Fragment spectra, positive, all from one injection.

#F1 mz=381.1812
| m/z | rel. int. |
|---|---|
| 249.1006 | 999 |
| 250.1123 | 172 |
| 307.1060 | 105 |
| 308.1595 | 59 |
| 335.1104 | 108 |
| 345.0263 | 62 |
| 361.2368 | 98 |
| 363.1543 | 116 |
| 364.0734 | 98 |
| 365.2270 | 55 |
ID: Ion formula probably C22H25N2O4+. Confidence 0.55. Retention 2.1 min.
Peak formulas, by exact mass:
  307.1060 = C18H15N2O3+ (loss of C4H10O)
  249.1006 = C16H13N2O+

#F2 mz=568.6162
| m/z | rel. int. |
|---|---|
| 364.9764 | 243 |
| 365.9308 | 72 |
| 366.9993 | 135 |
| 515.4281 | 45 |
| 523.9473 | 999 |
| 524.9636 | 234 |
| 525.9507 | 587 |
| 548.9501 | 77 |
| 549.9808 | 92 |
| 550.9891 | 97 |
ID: Likely inorganic or metal-containing ion. Confidence 0.65. Retention 5.1 min.

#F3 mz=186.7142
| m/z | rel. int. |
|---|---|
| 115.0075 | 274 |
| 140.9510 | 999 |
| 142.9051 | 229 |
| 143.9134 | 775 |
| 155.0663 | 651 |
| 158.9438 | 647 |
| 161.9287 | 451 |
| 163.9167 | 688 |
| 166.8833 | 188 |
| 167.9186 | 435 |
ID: Likely inorganic or metal-containing ion. Confidence 0.65. Retention 18.7 min.

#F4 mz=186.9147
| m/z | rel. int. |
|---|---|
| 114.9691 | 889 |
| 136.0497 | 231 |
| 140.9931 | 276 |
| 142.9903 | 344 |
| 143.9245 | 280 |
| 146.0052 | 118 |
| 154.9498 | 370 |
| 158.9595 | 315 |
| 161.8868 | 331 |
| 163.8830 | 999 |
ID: Likely inorganic or metal-containing ion. Confidence 0.65. Retention 19.4 min.

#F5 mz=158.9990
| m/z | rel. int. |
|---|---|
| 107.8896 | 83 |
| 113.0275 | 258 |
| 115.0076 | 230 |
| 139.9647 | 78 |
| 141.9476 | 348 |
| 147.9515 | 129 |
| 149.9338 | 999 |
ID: Likely inorganic or metal-containing ion. Confidence 0.65. Retention 18.6 min.

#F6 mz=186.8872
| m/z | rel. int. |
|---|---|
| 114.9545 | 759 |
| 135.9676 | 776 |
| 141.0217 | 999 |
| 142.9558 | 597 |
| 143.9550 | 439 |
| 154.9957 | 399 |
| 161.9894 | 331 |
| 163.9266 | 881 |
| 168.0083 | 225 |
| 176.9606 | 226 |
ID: Likely inorganic or metal-containing ion. Confidence 0.65. Retention 18.8 min.

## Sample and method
Organism: Fungi
Acquired on: amaZon X
Preparation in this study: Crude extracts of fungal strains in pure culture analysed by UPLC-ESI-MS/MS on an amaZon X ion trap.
Setting: root endosphere isolate
Material: crude extract of pure fungal culture
Method: UPLC-ESI-MS/MS, amaZon X
Data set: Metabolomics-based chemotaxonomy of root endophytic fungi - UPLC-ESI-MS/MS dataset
